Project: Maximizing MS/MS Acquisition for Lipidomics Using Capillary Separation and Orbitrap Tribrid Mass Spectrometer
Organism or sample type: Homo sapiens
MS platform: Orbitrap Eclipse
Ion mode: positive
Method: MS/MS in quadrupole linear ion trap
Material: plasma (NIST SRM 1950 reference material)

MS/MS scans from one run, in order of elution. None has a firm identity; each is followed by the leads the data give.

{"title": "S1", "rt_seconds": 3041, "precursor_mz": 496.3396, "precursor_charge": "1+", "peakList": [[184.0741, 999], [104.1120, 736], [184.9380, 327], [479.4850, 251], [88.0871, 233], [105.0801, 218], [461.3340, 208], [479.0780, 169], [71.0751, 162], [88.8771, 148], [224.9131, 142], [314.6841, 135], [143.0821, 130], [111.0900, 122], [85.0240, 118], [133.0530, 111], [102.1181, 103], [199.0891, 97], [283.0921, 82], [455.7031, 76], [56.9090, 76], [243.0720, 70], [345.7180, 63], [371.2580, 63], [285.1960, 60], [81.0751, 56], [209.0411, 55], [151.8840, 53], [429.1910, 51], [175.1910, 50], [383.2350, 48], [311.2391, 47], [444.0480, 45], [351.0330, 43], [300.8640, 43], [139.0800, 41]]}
Ion formula probably C24H51NO7P+. Some main peaks are unassigned, so the spectrum may be mixed.

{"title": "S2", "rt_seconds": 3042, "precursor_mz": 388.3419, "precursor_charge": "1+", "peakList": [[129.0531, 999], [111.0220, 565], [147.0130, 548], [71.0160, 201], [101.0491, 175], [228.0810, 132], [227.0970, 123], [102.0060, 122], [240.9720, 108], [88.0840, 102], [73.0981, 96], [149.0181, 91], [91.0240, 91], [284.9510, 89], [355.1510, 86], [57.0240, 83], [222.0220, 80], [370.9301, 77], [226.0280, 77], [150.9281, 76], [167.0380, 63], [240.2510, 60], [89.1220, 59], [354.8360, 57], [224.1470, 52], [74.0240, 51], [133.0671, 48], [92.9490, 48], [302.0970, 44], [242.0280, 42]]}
Ion formula probably C22H46NO4+. Some main peaks are unassigned, so the spectrum may be mixed.

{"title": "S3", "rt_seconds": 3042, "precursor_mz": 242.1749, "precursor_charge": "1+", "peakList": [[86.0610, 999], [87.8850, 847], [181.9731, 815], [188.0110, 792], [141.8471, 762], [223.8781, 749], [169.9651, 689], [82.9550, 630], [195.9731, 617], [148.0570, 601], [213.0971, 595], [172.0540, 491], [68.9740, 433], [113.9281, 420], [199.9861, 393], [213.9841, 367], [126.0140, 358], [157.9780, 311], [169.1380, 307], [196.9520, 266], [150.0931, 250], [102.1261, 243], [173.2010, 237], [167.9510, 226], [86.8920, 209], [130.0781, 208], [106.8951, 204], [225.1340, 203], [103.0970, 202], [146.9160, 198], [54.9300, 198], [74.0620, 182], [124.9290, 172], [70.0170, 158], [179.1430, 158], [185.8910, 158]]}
Unknown.

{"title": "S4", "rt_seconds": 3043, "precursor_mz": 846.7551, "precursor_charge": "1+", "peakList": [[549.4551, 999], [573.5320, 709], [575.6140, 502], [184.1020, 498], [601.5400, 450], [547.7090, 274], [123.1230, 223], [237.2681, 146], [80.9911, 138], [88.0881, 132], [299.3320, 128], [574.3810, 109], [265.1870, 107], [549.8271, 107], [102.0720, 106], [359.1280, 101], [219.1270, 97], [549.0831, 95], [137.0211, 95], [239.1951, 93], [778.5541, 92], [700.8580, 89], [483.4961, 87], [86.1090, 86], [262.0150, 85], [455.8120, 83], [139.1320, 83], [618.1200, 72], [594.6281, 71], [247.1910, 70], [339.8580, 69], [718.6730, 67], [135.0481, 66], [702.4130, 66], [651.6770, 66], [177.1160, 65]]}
Ion formula probably C53H100NO6+.

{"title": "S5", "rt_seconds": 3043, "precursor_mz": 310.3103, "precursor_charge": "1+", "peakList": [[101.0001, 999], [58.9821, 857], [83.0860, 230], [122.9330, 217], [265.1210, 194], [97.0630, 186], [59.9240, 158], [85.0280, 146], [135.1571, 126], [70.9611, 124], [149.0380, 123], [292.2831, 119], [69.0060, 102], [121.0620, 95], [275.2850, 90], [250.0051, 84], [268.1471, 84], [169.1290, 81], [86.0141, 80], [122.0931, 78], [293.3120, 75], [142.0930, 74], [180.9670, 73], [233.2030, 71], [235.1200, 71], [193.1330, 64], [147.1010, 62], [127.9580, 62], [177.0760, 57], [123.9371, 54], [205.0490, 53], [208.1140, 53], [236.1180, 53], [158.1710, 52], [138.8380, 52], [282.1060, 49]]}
Not annotated.

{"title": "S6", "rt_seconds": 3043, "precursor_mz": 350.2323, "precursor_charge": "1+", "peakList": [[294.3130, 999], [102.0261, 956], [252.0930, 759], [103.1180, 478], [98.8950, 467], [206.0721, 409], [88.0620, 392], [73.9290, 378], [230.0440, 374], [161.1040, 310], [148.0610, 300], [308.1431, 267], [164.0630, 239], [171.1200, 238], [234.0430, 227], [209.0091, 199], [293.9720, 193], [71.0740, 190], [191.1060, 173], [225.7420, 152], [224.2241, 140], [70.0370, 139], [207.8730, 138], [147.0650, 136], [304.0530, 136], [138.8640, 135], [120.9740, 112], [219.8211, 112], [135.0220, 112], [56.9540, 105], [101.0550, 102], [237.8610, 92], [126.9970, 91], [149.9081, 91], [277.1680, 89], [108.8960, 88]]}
Ion formula probably C20H32NO4+. Some main peaks are unassigned, so the spectrum may be mixed.

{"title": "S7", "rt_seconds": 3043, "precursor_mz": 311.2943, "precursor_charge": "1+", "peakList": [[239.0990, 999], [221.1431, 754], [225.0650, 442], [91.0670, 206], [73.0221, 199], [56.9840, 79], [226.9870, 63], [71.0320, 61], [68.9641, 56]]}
Ion formula probably C20H39O2+. Some main peaks are unassigned, so the spectrum may be mixed.

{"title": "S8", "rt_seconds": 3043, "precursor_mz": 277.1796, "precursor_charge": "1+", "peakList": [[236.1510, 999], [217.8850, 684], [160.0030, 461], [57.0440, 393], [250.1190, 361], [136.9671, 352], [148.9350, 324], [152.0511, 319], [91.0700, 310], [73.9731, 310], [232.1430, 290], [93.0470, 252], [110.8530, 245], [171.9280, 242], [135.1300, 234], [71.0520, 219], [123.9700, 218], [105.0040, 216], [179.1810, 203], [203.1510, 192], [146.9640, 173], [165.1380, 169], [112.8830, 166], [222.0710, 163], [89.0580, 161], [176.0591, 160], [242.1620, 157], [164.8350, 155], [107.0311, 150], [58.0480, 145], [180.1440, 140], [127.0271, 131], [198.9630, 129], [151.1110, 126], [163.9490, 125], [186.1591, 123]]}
Not annotated.

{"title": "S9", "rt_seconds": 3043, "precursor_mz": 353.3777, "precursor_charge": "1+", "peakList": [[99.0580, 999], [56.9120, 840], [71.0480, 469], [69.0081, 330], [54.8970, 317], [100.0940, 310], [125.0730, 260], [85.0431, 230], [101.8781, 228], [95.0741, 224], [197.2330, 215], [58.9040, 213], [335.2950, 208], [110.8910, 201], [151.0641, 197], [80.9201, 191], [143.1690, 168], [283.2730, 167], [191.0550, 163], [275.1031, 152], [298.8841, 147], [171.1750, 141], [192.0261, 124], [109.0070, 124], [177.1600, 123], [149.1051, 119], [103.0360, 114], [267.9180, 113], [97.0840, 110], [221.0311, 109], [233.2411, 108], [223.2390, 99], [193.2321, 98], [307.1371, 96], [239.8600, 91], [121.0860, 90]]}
No annotation.

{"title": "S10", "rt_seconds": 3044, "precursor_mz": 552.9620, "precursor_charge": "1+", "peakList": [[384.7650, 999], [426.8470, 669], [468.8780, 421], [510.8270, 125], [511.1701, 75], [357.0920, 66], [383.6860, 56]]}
Likely inorganic or metal-containing ion. A better scan would help confirm this.

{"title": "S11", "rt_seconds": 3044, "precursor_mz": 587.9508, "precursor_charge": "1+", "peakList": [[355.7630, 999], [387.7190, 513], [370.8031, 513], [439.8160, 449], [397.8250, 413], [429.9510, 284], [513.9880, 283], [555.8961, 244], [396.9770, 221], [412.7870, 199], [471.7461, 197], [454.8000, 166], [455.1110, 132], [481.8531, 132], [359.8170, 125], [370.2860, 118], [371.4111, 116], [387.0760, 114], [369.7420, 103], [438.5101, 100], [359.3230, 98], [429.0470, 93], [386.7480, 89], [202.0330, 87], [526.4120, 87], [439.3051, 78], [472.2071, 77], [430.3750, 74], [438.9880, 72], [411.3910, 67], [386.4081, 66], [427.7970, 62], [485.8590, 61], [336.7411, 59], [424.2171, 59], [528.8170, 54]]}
Likely inorganic or metal-containing ion.

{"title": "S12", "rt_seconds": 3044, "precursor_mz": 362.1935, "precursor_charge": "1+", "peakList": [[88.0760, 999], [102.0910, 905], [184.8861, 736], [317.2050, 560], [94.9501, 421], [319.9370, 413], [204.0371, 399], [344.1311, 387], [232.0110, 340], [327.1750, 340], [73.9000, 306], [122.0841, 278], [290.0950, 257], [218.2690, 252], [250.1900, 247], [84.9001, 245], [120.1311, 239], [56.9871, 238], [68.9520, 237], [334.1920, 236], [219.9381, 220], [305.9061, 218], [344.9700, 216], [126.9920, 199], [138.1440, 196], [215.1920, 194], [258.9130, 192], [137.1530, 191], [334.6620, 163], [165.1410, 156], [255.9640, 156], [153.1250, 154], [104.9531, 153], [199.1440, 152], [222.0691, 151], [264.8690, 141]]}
Not annotated.

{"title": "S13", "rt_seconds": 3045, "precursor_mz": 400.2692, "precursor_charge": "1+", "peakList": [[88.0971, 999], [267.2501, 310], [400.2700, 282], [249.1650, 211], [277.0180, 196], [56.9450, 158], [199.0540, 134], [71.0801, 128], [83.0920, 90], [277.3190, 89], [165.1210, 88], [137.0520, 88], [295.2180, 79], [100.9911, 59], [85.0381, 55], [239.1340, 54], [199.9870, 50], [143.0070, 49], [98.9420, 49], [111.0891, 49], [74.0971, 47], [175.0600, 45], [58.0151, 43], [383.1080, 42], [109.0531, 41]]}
Ion formula probably C21H38NO6+. A better scan would help confirm this. Some main peaks are unassigned, so the spectrum may be mixed.

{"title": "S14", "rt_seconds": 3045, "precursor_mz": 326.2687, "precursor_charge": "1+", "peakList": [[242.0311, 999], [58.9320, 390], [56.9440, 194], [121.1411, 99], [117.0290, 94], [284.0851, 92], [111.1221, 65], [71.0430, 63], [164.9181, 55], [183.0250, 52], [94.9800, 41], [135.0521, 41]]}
Ion formula probably C19H36NO3+. A better scan would help confirm this. Some main peaks are unassigned, so the spectrum may be mixed.

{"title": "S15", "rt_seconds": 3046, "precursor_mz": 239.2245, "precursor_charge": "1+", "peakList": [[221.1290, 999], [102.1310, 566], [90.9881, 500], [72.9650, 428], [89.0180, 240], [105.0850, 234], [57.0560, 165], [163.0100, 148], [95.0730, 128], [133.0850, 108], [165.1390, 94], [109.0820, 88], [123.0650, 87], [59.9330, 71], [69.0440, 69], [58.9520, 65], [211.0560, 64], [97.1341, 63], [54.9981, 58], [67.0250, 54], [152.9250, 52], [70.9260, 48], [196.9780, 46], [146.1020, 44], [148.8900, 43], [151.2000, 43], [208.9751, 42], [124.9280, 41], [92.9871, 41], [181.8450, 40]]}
No confident match or formula.

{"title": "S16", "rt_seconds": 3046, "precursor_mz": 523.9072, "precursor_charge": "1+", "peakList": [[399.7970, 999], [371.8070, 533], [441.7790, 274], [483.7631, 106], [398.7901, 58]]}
Likely inorganic or metal-containing ion.
